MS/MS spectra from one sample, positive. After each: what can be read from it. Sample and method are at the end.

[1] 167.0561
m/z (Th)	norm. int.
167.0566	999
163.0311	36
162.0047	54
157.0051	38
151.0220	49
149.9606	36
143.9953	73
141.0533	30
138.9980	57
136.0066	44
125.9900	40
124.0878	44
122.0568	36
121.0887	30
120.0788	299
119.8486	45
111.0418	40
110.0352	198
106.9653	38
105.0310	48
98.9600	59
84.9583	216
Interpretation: Ion formula probably C6H7N4O2+. The call may need more than this one scan. tR 1.3 min.

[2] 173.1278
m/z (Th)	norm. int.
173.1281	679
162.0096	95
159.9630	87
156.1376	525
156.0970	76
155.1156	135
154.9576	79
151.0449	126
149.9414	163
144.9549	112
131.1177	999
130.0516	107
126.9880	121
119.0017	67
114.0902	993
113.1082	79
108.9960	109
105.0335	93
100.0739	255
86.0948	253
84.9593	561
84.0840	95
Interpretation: Ion formula probably C8H17N2O2+. This scan alone may not settle the call. tR 1.3 min.

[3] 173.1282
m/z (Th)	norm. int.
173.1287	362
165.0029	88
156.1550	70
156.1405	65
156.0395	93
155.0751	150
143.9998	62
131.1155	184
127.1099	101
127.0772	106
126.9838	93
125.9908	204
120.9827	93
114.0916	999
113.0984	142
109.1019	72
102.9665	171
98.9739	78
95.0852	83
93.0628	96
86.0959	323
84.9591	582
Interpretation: Likely formula C8H16N2O2 ([M+H]+, ion C8H17N2O2+). tR 1.3 min.

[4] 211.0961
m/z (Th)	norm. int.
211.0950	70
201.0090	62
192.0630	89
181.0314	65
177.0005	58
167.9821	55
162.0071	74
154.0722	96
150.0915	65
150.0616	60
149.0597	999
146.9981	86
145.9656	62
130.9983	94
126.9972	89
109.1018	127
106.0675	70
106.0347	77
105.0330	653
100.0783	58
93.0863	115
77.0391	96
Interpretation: Ion formula probably C11H15O4+. Confidence 0.51. tR 1.2 min.
Chance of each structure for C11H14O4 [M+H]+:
  2-(2-Hydroxyethoxy)ethyl benzoate, O=C(OCCOCCO)c1ccccc1 (0.44)
  other (0.56)
Peak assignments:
  77.0391 = C6H5+ (loss of C5H10O4)
  105.0330 = C7H5O+ (loss of C4H10O3)
  109.1018 = C8H13+ (loss of C3H2O4)
  149.0597 = C9H9O2+ (loss of C2H6O2)
  211.0950 = C11H15O4+ (precursor)

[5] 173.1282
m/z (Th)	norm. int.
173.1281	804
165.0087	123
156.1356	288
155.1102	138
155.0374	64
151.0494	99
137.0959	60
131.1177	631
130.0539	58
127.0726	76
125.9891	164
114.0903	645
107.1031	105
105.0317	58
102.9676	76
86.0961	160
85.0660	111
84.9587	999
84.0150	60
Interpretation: Ion formula probably C8H17N2O2+. This scan alone may not settle the call. tR 1.3 min.

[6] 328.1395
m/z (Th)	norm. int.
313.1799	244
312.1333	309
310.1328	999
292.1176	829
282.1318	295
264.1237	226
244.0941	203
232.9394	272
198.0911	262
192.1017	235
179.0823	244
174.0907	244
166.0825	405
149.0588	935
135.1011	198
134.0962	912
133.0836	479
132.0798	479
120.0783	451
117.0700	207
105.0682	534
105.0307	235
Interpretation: Likely formula C15H21NO7 ([M+H]+, ion C15H22NO7+). tR 1.2 min.

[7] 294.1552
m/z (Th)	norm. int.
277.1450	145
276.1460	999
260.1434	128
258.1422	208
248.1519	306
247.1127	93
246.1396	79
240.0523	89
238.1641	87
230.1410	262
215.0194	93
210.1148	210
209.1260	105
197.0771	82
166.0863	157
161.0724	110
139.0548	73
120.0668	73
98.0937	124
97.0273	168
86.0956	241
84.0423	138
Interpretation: Ion formula probably C12H24NO7+. tR 1.1 min.

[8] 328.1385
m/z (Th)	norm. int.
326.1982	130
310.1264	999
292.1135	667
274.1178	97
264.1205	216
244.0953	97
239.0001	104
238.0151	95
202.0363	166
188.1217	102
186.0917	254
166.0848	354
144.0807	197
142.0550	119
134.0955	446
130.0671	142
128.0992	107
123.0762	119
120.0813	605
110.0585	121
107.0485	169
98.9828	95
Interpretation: Ion formula probably C15H22NO7+. tR 1.2 min.

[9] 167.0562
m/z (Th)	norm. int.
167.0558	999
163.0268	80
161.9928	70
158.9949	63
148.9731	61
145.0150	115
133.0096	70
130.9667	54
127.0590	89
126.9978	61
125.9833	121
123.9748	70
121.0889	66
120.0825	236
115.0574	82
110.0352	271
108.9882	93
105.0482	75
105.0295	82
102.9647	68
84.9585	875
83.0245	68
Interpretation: Ion formula probably C6H7N4O2+. The call may need more than this one scan. Some main peaks are unassigned, so the spectrum may be mixed. tR 1.4 min.

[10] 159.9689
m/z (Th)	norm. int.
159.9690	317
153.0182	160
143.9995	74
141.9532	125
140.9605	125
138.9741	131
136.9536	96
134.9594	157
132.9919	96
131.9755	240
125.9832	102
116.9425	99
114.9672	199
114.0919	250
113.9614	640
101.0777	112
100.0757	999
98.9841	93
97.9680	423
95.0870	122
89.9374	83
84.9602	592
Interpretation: Reads as inorganic or metal-containing ion. Confidence 0.80. tR 1.3 min.

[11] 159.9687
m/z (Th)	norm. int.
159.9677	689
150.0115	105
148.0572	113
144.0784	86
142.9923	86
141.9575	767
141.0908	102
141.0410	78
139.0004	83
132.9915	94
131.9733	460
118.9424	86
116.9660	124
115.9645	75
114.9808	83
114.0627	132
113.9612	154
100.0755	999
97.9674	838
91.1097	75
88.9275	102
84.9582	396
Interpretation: Reads as inorganic or metal-containing ion. Confidence 0.80. tR 1.3 min.

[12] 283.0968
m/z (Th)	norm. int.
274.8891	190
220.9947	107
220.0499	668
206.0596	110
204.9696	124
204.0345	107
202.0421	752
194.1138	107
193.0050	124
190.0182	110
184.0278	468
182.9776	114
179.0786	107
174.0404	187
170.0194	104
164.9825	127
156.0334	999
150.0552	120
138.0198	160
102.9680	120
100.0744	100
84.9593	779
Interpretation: Probably not a sample metabolite as such: calcium adduct ion, CaC11H19N2O4+. This scan alone may not settle the call. Confidence 0.77. tR 1.2 min.

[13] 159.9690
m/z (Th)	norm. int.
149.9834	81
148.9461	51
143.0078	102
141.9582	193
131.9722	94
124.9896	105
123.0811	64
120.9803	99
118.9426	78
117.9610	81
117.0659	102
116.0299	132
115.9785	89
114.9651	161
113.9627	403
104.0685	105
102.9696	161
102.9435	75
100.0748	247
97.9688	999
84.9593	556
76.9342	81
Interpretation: Reads as inorganic or metal-containing ion. Confidence 0.65. tR 1.4 min.

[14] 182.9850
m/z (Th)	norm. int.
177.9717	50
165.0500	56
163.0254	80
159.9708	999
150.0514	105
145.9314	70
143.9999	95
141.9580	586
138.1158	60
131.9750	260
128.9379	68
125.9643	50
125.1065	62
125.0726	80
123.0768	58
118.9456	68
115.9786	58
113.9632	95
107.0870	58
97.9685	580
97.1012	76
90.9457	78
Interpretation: Reads as inorganic or metal-containing ion. Confidence 0.80. tR 1.1 min.

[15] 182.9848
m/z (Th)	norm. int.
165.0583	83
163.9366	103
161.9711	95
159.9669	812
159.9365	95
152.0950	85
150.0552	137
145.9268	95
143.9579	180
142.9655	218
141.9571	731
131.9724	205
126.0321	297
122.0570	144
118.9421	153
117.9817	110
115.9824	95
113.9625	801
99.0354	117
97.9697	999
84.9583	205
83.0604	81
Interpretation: Reads as inorganic or metal-containing ion. Confidence 0.65. tR 1.1 min.

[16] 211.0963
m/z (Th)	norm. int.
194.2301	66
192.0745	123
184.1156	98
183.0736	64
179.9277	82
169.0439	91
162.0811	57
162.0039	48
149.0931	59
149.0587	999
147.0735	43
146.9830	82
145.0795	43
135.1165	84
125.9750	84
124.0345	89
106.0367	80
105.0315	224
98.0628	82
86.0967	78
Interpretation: [M+H]+ of C11H14O4; best candidate, uncertain: 2-(2-Hydroxyethoxy)ethyl benzoate, O=C(OCCOCCO)c1ccccc1. Confidence 0.66. tR 1.3 min.
Chance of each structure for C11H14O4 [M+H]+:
  2-(2-Hydroxyethoxy)ethyl benzoate, O=C(OCCOCCO)c1ccccc1 (0.66)
  other (0.34)
Peak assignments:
  149.0587 = C9H9O2+ (loss of C2H6O2)

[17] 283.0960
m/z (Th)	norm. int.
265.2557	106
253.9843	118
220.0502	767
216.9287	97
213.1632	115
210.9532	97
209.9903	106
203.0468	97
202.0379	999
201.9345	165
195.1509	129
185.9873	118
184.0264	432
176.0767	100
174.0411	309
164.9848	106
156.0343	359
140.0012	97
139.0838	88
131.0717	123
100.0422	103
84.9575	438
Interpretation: Probably not a sample metabolite as such: calcium adduct ion, CaC11H19N2O4+. This scan alone may not settle the call. Confidence 0.76. tR 1.3 min.

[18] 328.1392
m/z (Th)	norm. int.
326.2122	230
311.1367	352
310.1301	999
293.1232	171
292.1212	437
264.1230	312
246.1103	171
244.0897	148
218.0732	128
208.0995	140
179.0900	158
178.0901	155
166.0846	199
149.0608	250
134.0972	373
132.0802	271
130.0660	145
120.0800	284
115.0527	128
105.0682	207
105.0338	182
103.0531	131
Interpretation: Likely formula C15H21NO7 ([M+H]+, ion C15H22NO7+). tR 1.3 min.

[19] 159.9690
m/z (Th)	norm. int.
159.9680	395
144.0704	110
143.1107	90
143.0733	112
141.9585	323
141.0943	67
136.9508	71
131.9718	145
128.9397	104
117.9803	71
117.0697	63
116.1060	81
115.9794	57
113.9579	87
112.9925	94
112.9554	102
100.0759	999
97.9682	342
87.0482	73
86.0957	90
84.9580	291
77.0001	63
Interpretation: Reads as inorganic or metal-containing ion. This scan alone may not settle the call. Confidence 0.77. tR 1.1 min.

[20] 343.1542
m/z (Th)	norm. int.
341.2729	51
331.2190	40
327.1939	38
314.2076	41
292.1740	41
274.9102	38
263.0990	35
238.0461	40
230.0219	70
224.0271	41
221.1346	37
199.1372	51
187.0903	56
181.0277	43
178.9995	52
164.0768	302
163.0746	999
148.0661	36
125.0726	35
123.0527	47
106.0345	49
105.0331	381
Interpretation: Tentatively Di(propylene glycol) dibenzoate, CC(COCC(C)OC(=O)c1ccccc1)OC(=O)c1ccccc1 or a related isomer (C20H22O5, [M+H]+). This scan alone may not settle the call. Confidence 0.69. tR 1.4 min.
Chance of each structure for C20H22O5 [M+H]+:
  Di(propylene glycol) dibenzoate, CC(COCC(C)OC(=O)c1ccccc1)OC(=O)c1ccccc1 (0.38)
  2-(2-benzoyloxypropoxy)propyl benzoate, CC(COC(=O)c1ccccc1)OCC(C)OC(=O)c1ccccc1 (0.21)
  3-(3-benzoyloxypropoxy)propyl benzoate, O=C(OCCCOCCCOC(=O)c1ccccc1)c1ccccc1 (0.09)
  3-(2-benzoyloxypropoxy)propyl benzoate, CC(COCCCOC(=O)c1ccccc1)OC(=O)c1ccccc1 (0.04)
  other (0.28)
Peak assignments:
  105.0331 = C7H5O+
  163.0746 = C10H11O2+ (loss of C10H12O3)

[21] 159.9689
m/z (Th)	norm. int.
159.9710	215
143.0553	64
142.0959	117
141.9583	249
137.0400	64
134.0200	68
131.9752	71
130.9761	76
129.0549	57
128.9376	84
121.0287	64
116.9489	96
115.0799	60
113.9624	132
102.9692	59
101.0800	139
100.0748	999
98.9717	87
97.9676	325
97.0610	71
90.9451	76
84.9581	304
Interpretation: Reads as inorganic or metal-containing ion. Confidence 0.80. tR 1.3 min.

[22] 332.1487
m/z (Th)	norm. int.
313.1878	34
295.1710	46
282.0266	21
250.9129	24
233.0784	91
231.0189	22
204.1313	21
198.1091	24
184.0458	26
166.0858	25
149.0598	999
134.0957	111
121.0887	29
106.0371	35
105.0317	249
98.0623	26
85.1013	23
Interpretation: Likely Diethylene glycol dibenzoate, O=C(OCCOCCOC(=O)c1ccccc1)c1ccccc1 (C18H18O5, [M+NH4]+). Likely class: Benzene and substituted derivatives. This scan alone may not settle the call. Confidence 0.89. tR 1.2 min.
Chance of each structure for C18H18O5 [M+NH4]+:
  Diethylene glycol dibenzoate, O=C(OCCOCCOC(=O)c1ccccc1)c1ccccc1 (0.89)
  other (0.11)
Peak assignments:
  149.0598 = C9H9O2+ (*CCOC(=O)c1ccccc1)

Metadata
Sample origin: Homo sapiens
Instrument: maXis
Material: stool
Extract: 90% EtOH
Clinical group: vaginal birth
Treatment: antibiotic use within <6 months
Study: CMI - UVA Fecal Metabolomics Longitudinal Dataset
